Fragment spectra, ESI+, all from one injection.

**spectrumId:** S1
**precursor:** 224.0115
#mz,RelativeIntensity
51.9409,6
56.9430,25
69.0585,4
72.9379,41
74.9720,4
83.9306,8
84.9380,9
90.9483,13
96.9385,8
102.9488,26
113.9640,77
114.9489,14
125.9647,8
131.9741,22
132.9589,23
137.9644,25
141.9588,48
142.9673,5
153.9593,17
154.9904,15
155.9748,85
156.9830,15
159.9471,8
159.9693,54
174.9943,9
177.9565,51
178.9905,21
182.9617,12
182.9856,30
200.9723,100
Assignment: Likely inorganic or metal-containing ion. (p = 0.80). RT = 12.9 min

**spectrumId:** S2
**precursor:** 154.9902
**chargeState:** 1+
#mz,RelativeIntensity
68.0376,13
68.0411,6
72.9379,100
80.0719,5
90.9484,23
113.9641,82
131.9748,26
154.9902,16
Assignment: Likely inorganic or metal-containing ion. (p = 0.80). RT = 12.9 min

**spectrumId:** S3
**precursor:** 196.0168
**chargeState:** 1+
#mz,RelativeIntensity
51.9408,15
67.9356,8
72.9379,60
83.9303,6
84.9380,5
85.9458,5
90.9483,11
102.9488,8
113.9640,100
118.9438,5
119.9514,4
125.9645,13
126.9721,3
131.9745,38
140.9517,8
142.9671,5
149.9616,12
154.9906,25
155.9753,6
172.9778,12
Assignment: Likely inorganic or metal-containing ion. (p = 0.80). RT = 12.9 min

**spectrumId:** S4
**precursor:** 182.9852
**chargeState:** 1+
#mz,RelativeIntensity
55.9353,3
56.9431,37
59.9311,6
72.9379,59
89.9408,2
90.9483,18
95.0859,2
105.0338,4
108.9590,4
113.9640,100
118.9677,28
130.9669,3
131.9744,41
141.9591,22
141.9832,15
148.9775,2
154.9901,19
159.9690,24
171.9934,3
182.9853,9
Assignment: Likely inorganic or metal-containing ion. (p = 0.80). RT = 12.9 min

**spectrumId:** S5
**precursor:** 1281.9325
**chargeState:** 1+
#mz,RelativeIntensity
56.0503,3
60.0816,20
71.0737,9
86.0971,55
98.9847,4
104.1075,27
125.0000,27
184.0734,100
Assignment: By mass alone: 104.1075 C5H14NO+, 86.0971 C5H12N+, 60.0816 C3H10N+. RT = 12.9 min

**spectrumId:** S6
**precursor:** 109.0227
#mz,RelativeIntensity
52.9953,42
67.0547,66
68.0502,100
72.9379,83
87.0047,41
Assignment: Likely inorganic or metal-containing ion. A better scan would help confirm this. (p = 0.78). RT = 12.9 min

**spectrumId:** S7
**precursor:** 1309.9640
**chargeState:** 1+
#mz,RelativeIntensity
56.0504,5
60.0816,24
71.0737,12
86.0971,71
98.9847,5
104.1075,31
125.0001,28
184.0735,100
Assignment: By mass alone: 104.1075 C5H14NO+, 86.0971 C5H12N+, 60.0816 C3H10N+. RT = 13.0 min

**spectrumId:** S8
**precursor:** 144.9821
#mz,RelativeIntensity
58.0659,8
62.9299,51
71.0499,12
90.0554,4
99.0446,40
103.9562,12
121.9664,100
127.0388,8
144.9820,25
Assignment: Likely inorganic or metal-containing ion. (p = 0.80). RT = 13.0 min

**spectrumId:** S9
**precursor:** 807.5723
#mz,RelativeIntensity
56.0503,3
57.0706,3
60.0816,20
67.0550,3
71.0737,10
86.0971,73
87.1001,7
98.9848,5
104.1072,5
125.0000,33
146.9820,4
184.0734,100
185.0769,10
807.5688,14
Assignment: Probably PC 38:6, C46H80NO8P, as [M+H]+. What was isolated is the M+1 isotope of that ion. (p = 0.76). RT = 13.0 min

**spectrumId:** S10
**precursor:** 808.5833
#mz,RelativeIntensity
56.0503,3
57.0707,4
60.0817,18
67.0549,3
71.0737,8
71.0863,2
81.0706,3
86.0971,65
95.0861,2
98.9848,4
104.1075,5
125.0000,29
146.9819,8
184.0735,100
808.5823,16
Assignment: Best ion formula, uncertain: C44H84NNaO8P+. Likely class: Glycerophospholipids. (p = 0.52). RT = 13.0 min.
Peak assignments: 60.0817 C3H10N+ | 86.0971 C5H12N+ | 104.1075 C5H14NO+ | 146.9819 C2H5NaO4P+ | 808.5823 C44H84NNaO8P+ precursor

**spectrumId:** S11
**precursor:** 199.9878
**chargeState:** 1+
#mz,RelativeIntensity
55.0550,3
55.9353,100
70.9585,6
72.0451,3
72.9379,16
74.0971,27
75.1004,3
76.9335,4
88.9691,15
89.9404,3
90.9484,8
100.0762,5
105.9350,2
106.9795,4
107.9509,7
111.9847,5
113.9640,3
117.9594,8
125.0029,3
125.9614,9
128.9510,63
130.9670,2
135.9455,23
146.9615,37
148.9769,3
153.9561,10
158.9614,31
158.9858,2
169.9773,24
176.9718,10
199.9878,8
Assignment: Likely inorganic or metal-containing ion. (p = 0.80). RT = 13.0 min

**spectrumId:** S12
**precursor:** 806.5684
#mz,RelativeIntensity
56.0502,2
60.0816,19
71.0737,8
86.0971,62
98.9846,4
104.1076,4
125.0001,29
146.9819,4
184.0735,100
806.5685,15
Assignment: Probably PC 38:6, C46H80NO8P, as [M+H]+. (p = 0.81). RT = 13.0 min.
Peak assignments: 60.0816 C3H10N+ | 86.0971 C5H12N+ | 125.0001 C2H6O4P+ | 184.0735 C5H15NO4P+ | 806.5685 C46H81NO8P+ precursor

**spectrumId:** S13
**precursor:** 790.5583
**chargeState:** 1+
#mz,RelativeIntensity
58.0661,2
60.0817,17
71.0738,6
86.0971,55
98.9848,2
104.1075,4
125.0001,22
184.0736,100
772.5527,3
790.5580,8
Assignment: Tentatively the lipid PC 34:2;O2 (C42H80NO10P, [M+H]+). (p = 0.64). RT = 13.0 min.
Peak assignments: 60.0817 C3H10N+ | 86.0971 C5H12N+ | 125.0001 C2H6O4P+ | 184.0736 C5H15NO4P+ | 790.5580 C42H81NO10P+ precursor

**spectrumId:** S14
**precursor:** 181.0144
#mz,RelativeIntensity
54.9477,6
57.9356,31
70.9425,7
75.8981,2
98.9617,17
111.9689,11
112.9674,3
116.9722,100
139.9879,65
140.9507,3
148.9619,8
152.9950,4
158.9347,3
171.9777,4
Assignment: Likely inorganic or metal-containing ion. (p = 0.80). RT = 13.0 min

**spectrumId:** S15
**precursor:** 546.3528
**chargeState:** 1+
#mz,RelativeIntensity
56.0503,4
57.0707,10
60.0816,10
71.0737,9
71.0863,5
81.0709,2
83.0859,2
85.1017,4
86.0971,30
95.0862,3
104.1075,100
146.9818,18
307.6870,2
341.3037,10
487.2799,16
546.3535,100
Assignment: Likely formula C26H54NO7P ([M+Na]+, ion C26H54NNaO7P+). Likely class: Glycerophospholipids. (p = 0.98). RT = 13.0 min.
Peak assignments: 56.0503 C3H6N+ | 57.0707 C4H9+ | 60.0816 C3H10N+ | 71.0863 C5H11+ | 86.0971 C5H12N+ | 104.1075 C5H14NO+ | 146.9818 C2H5NaO4P+ | 487.2799 C23H45NaO7P+ (loss of C3H9N) | 546.3535 C26H54NNaO7P+ precursor

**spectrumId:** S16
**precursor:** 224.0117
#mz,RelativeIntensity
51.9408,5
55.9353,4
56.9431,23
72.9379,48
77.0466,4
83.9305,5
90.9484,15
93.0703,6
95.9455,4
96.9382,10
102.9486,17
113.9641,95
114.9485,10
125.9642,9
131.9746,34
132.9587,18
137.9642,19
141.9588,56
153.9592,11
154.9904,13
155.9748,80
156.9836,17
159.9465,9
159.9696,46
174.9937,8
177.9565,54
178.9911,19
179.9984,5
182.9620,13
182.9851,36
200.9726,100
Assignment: Likely inorganic or metal-containing ion. (p = 0.80). RT = 13.0 min

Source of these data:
Source: Mus musculus domesticus
Instrument: Q Exactive
Material: serum
Project: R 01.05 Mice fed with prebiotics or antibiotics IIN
